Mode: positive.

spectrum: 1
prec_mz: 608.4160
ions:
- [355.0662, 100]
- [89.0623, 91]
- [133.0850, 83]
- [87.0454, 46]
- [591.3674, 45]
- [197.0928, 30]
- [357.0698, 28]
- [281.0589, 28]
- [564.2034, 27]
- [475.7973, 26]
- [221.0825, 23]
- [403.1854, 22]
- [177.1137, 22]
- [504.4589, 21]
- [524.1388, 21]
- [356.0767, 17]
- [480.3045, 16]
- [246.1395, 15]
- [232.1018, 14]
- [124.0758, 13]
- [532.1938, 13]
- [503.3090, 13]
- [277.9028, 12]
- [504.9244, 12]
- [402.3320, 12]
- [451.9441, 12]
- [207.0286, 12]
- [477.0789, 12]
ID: Best ion formula, uncertain: C34H58NO8+. Some main peaks are unassigned, so the spectrum may be mixed. Elutes at 203 s.

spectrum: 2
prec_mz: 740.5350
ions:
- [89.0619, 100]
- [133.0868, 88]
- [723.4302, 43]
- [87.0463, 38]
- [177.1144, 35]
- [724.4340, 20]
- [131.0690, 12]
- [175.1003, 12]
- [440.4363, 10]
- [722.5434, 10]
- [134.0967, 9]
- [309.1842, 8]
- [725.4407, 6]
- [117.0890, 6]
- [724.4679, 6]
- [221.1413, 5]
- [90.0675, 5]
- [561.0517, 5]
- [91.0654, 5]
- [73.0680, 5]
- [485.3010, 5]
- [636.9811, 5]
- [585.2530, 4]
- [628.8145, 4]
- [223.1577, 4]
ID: Fragments with one fitting formula: 134.0967 C9H12N+, 133.0868 C6H13O3+. Elutes at 209 s.

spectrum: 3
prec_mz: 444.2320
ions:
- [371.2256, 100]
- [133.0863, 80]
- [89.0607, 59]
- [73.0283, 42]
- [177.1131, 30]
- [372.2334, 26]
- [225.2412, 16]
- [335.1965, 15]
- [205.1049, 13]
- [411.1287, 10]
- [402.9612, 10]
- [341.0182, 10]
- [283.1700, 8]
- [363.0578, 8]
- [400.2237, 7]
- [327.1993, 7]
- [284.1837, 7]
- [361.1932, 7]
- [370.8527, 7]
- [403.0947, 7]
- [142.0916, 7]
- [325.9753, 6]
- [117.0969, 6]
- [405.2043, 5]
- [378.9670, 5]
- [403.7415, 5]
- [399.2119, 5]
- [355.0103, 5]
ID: Fragments with one fitting formula: 133.0863 C6H13O3+, 73.0283 C3H5O2+. Elutes at 221 s.

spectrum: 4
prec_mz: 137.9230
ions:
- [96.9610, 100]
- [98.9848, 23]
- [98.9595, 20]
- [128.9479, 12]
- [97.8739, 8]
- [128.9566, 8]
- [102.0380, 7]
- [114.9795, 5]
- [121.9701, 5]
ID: Likely inorganic or metal-containing ion. Estimated probability 0.80. Elutes at 274 s.

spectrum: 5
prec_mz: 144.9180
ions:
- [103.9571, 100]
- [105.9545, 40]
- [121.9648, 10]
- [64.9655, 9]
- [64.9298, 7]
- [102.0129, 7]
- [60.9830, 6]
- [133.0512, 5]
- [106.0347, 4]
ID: Likely inorganic or metal-containing ion. Estimated probability 0.80. Elutes at 277 s.

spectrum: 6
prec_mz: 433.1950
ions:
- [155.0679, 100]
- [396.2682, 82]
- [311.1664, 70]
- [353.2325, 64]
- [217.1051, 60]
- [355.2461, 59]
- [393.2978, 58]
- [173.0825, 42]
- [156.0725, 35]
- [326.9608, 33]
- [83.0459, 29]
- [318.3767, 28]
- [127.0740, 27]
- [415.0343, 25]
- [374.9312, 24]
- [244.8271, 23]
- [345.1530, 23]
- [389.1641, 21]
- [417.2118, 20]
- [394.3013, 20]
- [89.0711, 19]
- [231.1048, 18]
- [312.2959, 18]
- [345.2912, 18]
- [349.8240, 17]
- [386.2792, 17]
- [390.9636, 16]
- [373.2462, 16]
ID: Fragments with one fitting formula: 173.0825 C9H9N4+, 89.0711 C3H9N2O+. Elutes at 278 s.

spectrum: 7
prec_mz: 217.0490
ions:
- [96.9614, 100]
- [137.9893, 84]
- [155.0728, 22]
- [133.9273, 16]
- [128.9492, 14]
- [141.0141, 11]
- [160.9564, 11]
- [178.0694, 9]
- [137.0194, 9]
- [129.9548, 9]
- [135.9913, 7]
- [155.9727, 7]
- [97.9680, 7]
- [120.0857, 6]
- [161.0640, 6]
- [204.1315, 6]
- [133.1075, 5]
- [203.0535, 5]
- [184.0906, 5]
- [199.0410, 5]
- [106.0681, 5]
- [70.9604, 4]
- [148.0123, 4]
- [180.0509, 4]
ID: Likely inorganic or metal-containing ion. A better scan would help confirm this. Estimated probability 0.69. Elutes at 279 s.

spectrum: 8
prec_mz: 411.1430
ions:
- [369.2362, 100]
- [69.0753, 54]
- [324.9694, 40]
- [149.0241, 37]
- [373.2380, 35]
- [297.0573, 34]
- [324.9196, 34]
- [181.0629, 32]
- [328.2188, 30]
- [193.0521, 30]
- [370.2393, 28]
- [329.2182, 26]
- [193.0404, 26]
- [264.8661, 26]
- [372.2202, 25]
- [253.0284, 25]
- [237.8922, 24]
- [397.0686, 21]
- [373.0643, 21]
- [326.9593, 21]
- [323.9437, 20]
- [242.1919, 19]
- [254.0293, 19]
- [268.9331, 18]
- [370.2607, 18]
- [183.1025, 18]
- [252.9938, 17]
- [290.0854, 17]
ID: Best ion formula, uncertain: C21H24NaO7+. A better scan would help confirm this. Some main peaks are unassigned, so the spectrum may be mixed. Elutes at 281 s.

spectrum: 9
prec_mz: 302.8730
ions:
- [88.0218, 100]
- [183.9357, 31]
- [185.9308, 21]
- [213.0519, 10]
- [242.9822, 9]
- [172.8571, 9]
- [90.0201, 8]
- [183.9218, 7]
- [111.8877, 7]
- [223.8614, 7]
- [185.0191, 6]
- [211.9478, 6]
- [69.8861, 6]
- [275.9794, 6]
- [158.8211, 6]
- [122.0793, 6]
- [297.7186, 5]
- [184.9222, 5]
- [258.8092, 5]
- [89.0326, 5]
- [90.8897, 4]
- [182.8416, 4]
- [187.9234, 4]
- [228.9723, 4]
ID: Likely inorganic or metal-containing ion. Estimated probability 0.65. Elutes at 286 s.

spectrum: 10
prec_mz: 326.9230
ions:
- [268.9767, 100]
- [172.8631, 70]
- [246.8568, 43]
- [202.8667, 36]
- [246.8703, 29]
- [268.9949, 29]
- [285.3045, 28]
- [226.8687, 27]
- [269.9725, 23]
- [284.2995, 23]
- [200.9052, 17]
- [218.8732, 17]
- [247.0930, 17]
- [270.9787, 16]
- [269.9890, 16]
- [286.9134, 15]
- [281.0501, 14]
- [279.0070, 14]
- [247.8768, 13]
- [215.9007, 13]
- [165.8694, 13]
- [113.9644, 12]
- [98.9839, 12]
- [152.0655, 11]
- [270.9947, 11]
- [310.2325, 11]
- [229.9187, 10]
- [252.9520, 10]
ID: Likely inorganic or metal-containing ion. Estimated probability 0.65. Elutes at 287 s.

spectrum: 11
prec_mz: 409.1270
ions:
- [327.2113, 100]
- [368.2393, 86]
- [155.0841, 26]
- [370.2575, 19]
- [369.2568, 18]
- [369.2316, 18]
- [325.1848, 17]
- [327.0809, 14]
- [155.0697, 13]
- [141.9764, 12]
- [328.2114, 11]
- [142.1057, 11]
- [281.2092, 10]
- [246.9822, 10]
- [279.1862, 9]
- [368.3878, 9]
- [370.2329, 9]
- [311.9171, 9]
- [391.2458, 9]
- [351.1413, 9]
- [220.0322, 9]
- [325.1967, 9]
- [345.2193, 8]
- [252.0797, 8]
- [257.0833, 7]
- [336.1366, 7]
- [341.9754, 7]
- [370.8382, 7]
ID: Best ion formula, uncertain: C21H22NaO7+. Some main peaks are unassigned, so the spectrum may be mixed. Elutes at 295 s.

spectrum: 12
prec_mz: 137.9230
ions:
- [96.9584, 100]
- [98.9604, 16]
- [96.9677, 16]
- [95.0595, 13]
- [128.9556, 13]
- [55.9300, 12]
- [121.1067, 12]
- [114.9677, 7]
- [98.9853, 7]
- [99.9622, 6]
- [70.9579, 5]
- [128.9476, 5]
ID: Likely inorganic or metal-containing ion. Estimated probability 0.80. Elutes at 305 s.

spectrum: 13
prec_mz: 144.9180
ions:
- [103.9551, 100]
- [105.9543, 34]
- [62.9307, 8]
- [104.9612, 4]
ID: Likely inorganic or metal-containing ion. Estimated probability 0.80. Elutes at 311 s.

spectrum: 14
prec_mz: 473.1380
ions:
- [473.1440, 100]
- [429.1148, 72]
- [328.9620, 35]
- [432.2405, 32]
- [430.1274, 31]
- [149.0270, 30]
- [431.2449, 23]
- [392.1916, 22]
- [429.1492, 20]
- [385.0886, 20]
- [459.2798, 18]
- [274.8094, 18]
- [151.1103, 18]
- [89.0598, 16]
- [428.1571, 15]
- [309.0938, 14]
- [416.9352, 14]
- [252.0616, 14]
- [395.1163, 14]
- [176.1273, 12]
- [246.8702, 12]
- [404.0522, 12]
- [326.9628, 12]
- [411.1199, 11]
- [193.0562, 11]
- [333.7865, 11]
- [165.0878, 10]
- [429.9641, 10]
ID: Mass differences fit CO2 to 429.1492. Fragments with one fitting formula: 89.0598 C4H9O2+. Elutes at 314 s.

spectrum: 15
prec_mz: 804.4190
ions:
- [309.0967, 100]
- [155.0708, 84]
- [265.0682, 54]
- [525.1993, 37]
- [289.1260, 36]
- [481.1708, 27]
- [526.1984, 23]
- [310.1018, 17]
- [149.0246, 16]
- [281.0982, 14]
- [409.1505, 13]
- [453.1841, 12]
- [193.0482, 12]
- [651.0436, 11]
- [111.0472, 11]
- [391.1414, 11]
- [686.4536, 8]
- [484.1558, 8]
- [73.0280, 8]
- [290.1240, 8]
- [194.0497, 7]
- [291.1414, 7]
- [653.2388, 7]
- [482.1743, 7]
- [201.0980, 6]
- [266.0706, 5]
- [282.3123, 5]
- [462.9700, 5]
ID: Fragments with one fitting formula: 155.0708 C8H11O3+, 73.0280 C3H5O2+. Elutes at 322 s.

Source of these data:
Study organism: Lecanicillium psalliotae
MS platform: Xevo TQ MS
Study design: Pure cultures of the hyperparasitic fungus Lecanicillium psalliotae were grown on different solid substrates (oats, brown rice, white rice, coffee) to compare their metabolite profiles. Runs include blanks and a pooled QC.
Strain: H35
Data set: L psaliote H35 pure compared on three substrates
Keywords: Hyperparasite fungi
